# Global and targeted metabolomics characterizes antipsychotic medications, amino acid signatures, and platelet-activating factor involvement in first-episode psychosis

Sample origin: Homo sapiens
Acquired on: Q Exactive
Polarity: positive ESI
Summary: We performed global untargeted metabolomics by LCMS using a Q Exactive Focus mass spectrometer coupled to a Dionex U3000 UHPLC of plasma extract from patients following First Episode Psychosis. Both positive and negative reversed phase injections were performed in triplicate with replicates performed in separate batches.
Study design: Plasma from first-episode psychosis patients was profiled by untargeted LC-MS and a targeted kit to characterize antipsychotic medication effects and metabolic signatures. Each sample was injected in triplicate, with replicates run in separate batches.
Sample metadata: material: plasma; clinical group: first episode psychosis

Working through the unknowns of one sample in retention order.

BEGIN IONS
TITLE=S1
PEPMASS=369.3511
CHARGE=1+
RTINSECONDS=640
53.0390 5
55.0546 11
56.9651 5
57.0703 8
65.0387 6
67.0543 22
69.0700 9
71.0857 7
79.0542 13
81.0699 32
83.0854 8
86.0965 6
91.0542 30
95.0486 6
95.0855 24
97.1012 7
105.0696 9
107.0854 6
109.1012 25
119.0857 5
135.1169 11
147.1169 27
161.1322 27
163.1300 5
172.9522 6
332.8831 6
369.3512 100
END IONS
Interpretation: By mass alone: 161.1322 C12H17+, 147.1169 C11H15+, 135.1169 C10H15+, 119.0857 C9H11+, 109.1012 C8H13+, 107.0854 C8H11+, 105.0696 C8H9+, 97.1012 C7H13+, 95.0855 C7H11+, 91.0542 C7H7+, 86.0965 C5H12N+, 83.0854 C6H11+, 81.0699 C6H9+, 79.0542 C6H7+, 71.0857 C5H11+, 69.0700 C5H9+, 67.0543 C5H7+, 65.0387 C5H5+, 57.0703 C4H9+, 55.0546 C4H7+, 53.0390 C4H5+. Commonly read as 91.0542 (benzyl or tropylium), 86.0965 (leucine or isoleucine immonium), though other structures fit.

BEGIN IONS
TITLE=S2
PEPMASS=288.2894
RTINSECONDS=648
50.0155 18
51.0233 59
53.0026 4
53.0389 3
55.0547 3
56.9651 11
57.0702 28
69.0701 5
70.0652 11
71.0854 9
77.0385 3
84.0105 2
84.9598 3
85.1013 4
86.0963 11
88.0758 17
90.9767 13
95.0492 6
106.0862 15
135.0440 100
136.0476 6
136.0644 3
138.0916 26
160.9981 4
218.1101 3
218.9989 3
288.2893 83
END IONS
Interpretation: Best ion formula, uncertain: C17H38NO2+.

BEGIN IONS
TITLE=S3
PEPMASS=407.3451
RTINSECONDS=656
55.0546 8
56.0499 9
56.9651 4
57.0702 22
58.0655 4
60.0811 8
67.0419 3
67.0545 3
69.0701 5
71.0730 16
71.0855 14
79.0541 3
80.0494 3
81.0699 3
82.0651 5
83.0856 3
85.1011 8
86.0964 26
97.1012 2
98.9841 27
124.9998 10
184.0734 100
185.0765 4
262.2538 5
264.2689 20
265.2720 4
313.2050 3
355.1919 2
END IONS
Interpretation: By mass alone: 86.0964 C5H12N+, 85.1011 C6H13+, 82.0651 C5H8N+, 71.0855 C5H11+, 60.0811 C3H10N+, 57.0702 C4H9+, 56.0499 C3H6N+, 55.0546 C4H7+.

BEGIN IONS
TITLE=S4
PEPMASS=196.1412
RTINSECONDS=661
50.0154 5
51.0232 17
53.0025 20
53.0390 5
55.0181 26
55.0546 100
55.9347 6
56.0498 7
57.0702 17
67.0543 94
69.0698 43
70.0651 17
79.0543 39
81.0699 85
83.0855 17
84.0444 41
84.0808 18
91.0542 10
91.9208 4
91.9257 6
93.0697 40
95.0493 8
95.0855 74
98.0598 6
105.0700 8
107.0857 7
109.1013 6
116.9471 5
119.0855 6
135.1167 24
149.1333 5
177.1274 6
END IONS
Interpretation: By mass alone: 84.0808 C5H10N+, 83.0855 C6H11+, 70.0651 C4H8N+, 69.0698 C5H9+, 57.0702 C4H9+, 56.0498 C3H6N+, 55.0546 C4H7+. Commonly read as 84.0808 (lysine or pipecolate immonium), 70.0651 (proline immonium), though other structures fit.

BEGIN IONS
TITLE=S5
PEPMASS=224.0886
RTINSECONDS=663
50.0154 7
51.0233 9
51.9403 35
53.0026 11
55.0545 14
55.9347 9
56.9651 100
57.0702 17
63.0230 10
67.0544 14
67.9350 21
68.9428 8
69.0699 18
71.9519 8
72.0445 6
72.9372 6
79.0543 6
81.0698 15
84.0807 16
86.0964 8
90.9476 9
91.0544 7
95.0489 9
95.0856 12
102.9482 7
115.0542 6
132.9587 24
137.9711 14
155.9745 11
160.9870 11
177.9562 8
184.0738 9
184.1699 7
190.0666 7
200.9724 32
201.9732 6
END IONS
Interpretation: By mass alone: 95.0856 C7H11+, 86.0964 C5H12N+, 84.0807 C5H10N+, 81.0698 C6H9+, 79.0543 C6H7+, 72.0445 C3H6NO+, 69.0699 C5H9+, 67.0544 C5H7+, 57.0702 C4H9+, 55.0545 C4H7+, 51.0233 C4H3+. Commonly read as 84.0807 (lysine or pipecolate immonium), though other structures fit.

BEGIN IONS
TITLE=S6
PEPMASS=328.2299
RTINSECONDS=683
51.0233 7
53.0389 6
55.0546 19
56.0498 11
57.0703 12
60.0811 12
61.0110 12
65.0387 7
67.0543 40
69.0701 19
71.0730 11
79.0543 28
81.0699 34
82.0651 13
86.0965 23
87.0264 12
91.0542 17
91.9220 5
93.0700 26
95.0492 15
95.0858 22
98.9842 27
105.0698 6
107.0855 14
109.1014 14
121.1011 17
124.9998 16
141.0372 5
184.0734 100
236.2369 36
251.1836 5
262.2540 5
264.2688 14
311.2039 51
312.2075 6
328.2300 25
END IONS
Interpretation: Mass differences fit NH3 to 311.2039. By mass alone: 121.1011 C9H13+, 109.1014 C8H13+, 107.0855 C8H11+, 105.0698 C8H9+, 95.0858 C7H11+, 95.0492 C6H7O+, 93.0700 C7H9+, 91.0542 C7H7+, 86.0965 C5H12N+, 82.0651 C5H8N+, 81.0699 C6H9+, 79.0543 C6H7+, 69.0701 C5H9+, 67.0543 C5H7+, 65.0387 C5H5+, 60.0811 C3H10N+, 57.0703 C4H9+, 56.0498 C3H6N+, 55.0546 C4H7+, 53.0389 C4H5+, 51.0233 C4H3+. Commonly read as 91.0542 (benzyl or tropylium), though other structures fit.

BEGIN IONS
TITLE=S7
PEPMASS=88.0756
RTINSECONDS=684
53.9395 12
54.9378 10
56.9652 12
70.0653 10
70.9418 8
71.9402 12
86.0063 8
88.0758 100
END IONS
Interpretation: Ion C4H10NO+, likely [M+H]+ of C4H9NO; structure open.

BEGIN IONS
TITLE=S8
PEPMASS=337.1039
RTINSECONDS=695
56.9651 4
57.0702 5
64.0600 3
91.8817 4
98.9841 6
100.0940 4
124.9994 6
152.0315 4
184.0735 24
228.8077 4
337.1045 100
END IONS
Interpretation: By mass alone: 57.0702 C4H9+. Candidate ion formulas, none certain: C13H22O8P+ (score 0.16, explains 59%).

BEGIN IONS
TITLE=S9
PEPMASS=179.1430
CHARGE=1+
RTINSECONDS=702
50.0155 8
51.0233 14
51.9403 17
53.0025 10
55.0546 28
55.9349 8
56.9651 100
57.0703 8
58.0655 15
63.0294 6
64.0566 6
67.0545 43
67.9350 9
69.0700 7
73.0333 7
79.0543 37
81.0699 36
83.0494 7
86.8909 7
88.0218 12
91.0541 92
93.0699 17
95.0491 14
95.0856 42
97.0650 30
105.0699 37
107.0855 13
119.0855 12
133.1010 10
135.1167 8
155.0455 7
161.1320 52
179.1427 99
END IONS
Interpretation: The ion is C12H19O+. (p = 1.00).
Fragment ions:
- m/z 51.0233 C4H3+
- m/z 53.0025 C3HO+
- m/z 55.0546 C4H7+
- m/z 57.0703 C4H9+
- m/z 67.0545 C5H7+
- m/z 69.0700 C5H9+
- m/z 79.0543 C6H7+
- m/z 81.0699 C6H9+
- m/z 83.0494 C5H7O+
- m/z 91.0541 C7H7+
- m/z 93.0699 C7H9+
- m/z 95.0491 C6H7O+
- m/z 95.0856 C7H11+
- m/z 97.0650 C6H9O+
- m/z 105.0699 C8H9+
- m/z 107.0855 C8H11+
- m/z 119.0855 C9H11+
- m/z 133.1010 C10H13+
- m/z 135.1167 C10H15+
- m/z 161.1320 C12H17+
- m/z 179.1427 precursor

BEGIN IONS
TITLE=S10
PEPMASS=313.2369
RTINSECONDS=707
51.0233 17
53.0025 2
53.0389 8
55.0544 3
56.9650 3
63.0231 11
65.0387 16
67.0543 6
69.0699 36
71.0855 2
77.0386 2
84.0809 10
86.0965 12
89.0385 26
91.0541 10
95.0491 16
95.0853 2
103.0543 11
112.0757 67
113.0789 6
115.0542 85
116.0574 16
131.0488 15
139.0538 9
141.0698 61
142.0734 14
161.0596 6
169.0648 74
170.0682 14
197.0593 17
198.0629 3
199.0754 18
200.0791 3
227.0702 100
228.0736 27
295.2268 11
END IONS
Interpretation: Mass differences fit H2O to 295.2268. By mass alone: 112.0757 C6H10NO+, 103.0543 C8H7+, 95.0491 C6H7O+, 91.0541 C7H7+, 89.0385 C7H5+, 86.0965 C5H12N+, 84.0809 C5H10N+, 69.0699 C5H9+, 67.0543 C5H7+, 65.0387 C5H5+, 63.0231 C5H3+, 53.0389 C4H5+, 51.0233 C4H3+.

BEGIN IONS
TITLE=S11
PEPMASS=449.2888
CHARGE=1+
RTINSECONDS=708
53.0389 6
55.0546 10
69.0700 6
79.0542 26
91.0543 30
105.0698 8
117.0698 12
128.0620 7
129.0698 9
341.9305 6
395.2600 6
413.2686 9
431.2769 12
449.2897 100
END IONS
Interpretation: Best ion formula, uncertain: C26H41O6+. (p = 0.81).
Fragment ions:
- m/z 53.0389 C4H5+
- m/z 55.0546 C4H7+
- m/z 69.0700 C5H9+
- m/z 79.0542 C6H7+
- m/z 91.0543 C7H7+
- m/z 105.0698 C8H9+
- m/z 117.0698 C9H9+
- m/z 128.0620 C10H8+•
- m/z 129.0698 C10H9+
- m/z 413.2686 C26H37O4+
- m/z 449.2897 precursor

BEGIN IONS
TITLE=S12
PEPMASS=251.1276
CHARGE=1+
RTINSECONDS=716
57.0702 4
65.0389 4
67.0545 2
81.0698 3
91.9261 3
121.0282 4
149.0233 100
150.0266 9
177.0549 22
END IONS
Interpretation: Ion C14H19O4+, likely [M+H]+ of C14H18O4; structure open. Likely class: Benzene and substituted derivatives. (p = 0.96).
Fragment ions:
- m/z 57.0702 C4H9+
- m/z 65.0389 C5H5+
- m/z 149.0233 C8H5O3+
- m/z 177.0549 C10H9O3+
Candidates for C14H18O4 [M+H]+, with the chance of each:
- 2-O-butyl 1-O-ethyl benzene-1,2-dicarboxylate, CCCCOC(=O)c1ccccc1C(=O)OCC 0.07
- 1-O-ethyl 2-O-(2-methylpropyl) benzene-1,2-dicarboxylate, CCOC(=O)c1ccccc1C(=O)OCC(C)C 0.04
- something else 0.89

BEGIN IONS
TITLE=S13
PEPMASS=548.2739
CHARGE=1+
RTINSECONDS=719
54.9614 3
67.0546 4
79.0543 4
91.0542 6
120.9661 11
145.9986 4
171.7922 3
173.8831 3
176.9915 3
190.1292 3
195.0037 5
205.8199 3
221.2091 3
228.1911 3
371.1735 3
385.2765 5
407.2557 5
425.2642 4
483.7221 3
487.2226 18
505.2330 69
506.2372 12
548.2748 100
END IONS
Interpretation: Likely the lipid LPE 22:6 (C27H44NO7P, [M+Na]+). (p = 0.75).
Fragment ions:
- m/z 67.0546 C5H7+
- m/z 79.0543 C6H7+
- m/z 91.0542 C7H7+
- m/z 145.9986 C2H6NNaO3P+
- m/z 176.9915 C3H7NaO5P+
- m/z 195.0037 C3H9NaO6P+
- m/z 371.1735 C20H29NaO3P+
- m/z 487.2226 C25H37NaO6P+
- m/z 505.2330 C25H39NaO7P+
- m/z 548.2748 precursor

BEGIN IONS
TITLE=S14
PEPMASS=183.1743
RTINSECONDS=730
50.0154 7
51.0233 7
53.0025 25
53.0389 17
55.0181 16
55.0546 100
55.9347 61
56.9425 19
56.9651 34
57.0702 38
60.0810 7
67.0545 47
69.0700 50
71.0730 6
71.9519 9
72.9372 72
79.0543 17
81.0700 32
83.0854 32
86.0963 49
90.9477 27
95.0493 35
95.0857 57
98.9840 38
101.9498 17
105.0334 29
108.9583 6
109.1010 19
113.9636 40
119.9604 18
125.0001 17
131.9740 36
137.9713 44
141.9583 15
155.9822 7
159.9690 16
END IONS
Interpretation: By mass alone: 109.1010 C8H13+, 95.0857 C7H11+, 83.0854 C6H11+, 81.0700 C6H9+, 69.0700 C5H9+, 67.0545 C5H7+, 57.0702 C4H9+, 55.0546 C4H7+, 55.0181 C3H3O+, 53.0389 C4H5+.

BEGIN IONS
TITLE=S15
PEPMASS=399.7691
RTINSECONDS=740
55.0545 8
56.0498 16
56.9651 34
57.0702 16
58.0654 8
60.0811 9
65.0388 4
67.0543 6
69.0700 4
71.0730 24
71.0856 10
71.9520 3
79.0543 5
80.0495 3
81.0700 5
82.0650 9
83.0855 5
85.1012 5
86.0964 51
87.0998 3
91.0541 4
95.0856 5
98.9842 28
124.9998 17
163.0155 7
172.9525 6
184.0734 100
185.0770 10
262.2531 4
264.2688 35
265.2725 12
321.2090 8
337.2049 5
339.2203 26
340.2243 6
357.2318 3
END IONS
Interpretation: By mass alone: 86.0964 C5H12N+, 83.0855 C6H11+, 82.0650 C5H8N+, 71.0856 C5H11+, 67.0543 C5H7+, 60.0811 C3H10N+, 58.0654 C3H8N+, 57.0702 C4H9+, 56.0498 C3H6N+, 55.0545 C4H7+.
